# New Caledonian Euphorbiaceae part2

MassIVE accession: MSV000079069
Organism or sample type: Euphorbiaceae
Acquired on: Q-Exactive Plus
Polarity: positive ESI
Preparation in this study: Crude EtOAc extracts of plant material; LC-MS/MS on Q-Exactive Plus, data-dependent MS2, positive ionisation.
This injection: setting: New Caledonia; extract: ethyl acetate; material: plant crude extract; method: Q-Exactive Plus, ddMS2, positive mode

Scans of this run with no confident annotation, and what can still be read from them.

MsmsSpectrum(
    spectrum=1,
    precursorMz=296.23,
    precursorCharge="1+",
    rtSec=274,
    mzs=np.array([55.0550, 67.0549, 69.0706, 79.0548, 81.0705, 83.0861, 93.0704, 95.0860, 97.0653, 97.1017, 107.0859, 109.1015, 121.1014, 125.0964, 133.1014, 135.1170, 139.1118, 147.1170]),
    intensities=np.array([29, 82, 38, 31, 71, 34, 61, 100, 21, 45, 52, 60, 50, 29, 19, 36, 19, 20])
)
Composition C18H31O3+; not identified further. The selected precursor is its M+1 isotope peak.

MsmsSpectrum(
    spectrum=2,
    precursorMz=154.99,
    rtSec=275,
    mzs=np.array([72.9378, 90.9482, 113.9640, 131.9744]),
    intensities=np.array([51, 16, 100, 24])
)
Likely inorganic or metal-containing ion.

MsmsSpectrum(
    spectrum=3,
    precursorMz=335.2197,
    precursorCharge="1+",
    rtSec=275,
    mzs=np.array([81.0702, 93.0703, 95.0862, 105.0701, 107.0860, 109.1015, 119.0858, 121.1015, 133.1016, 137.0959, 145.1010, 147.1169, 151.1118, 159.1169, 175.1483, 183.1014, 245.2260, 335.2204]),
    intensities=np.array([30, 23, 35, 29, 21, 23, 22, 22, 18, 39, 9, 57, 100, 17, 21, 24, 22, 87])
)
Fragments with one fitting formula: 151.1118 C10H15O+, 119.0858 C9H11+, 109.1015 C8H13+, 107.0860 C8H11+, 105.0701 C8H9+, 95.0862 C7H11+, 93.0703 C7H9+, 81.0702 C6H9+.

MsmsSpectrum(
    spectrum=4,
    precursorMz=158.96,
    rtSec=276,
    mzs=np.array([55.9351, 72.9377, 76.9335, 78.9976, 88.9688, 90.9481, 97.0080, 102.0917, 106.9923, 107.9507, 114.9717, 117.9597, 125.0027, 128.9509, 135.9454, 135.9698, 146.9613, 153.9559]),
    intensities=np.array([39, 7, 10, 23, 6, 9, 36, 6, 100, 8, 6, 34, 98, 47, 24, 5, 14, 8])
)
Reads as calcium adduct ion (CaC4H2NO2Na+).

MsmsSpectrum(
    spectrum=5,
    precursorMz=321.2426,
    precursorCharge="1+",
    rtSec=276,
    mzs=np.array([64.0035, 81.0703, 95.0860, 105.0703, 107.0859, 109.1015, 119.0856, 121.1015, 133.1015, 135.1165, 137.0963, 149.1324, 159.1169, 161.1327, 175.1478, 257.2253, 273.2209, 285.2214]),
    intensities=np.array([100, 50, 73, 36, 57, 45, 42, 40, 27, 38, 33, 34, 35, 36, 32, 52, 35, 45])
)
Fragments with one fitting formula: 137.0963 C9H13O+, 119.0856 C9H11+, 109.1015 C8H13+, 107.0859 C8H11+, 105.0703 C8H9+, 95.0860 C7H11+, 81.0703 C6H9+.

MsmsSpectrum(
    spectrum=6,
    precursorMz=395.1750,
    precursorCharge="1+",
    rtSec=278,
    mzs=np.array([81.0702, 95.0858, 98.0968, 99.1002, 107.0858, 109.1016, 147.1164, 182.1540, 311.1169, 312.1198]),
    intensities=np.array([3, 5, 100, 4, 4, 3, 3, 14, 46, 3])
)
Fragments with one fitting formula: 98.0968 C6H12N+.

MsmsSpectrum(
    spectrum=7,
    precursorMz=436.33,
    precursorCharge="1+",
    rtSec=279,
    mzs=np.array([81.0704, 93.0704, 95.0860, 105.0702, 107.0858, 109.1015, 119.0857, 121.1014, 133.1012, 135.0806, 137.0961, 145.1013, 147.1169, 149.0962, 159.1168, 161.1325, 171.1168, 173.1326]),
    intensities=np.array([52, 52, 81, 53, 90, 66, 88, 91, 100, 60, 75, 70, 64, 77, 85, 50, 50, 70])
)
Fragments with one fitting formula: 173.1326 C13H17+, 171.1168 C13H15+, 149.0962 C10H13O+, 137.0961 C9H13O+, 135.0806 C9H11O+, 119.0857 C9H11+, 109.1015 C8H13+, 107.0858 C8H11+, 105.0702 C8H9+, 95.0860 C7H11+, 93.0704 C7H9+, 81.0704 C6H9+.

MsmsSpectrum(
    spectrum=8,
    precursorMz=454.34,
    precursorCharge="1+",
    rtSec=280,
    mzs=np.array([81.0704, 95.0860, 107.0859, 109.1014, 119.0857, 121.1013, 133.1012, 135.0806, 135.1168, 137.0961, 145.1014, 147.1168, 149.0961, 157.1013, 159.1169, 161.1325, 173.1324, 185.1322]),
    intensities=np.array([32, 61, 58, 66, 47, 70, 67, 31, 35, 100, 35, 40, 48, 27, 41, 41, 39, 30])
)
Composition C30H45O3+; not identified further. The selected precursor is its M+1 isotope peak.

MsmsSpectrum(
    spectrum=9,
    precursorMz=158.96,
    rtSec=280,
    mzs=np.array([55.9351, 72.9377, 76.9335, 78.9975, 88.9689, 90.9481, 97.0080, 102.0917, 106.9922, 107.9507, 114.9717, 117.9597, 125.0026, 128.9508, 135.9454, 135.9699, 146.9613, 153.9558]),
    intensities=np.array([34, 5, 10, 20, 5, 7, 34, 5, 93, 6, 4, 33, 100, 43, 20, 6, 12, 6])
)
Reads as calcium adduct ion (CaC4H2NO2Na+).

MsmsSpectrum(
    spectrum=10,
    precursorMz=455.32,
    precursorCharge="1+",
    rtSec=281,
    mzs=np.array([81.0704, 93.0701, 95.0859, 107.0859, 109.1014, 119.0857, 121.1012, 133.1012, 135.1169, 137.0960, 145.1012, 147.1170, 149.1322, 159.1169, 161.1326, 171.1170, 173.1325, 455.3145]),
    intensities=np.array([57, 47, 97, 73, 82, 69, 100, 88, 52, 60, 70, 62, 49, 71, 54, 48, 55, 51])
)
Fragments with one fitting formula: 173.1325 C13H17+, 171.1170 C13H15+, 137.0960 C9H13O+, 119.0857 C9H11+, 109.1014 C8H13+, 107.0859 C8H11+, 95.0859 C7H11+, 93.0701 C7H9+, 81.0704 C6H9+.

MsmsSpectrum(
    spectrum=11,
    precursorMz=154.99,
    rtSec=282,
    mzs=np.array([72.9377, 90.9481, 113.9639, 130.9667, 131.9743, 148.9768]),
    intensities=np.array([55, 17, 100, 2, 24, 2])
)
Likely inorganic or metal-containing ion.

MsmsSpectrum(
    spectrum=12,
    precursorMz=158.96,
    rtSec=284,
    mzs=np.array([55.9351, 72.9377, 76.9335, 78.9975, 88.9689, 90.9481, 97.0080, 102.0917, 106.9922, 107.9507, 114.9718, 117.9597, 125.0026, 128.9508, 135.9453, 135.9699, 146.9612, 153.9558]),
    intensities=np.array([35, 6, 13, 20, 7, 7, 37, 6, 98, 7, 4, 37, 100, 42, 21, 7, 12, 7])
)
Reads as calcium adduct ion (CaC4H2NO2Na+).

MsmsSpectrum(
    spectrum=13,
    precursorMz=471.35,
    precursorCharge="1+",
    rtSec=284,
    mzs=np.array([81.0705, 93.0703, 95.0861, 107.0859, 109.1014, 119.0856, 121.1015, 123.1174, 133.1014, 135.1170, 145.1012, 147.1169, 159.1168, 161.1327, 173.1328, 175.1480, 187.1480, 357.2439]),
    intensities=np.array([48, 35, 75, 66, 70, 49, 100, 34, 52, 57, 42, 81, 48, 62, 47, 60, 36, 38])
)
Fragments with one fitting formula: 173.1328 C13H17+, 119.0856 C9H11+, 109.1014 C8H13+, 107.0859 C8H11+, 95.0861 C7H11+, 93.0703 C7H9+, 81.0705 C6H9+.

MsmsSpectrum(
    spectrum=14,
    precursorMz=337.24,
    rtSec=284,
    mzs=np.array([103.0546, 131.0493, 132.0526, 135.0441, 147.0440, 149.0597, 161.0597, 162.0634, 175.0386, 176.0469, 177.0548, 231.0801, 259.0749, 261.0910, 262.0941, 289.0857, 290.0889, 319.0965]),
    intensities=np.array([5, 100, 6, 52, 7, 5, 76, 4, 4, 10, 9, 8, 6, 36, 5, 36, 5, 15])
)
Fragments with one fitting formula: 103.0546 C8H7+.

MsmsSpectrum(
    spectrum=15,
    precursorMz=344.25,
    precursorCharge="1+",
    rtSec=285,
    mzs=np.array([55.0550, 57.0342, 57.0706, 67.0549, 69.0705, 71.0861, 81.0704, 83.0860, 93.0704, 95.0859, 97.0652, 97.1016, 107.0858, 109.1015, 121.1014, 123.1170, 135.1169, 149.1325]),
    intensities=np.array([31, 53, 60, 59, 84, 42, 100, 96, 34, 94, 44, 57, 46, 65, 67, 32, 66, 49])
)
Tentative composition C19H35O5+. The selected precursor is its M+1 isotope peak.
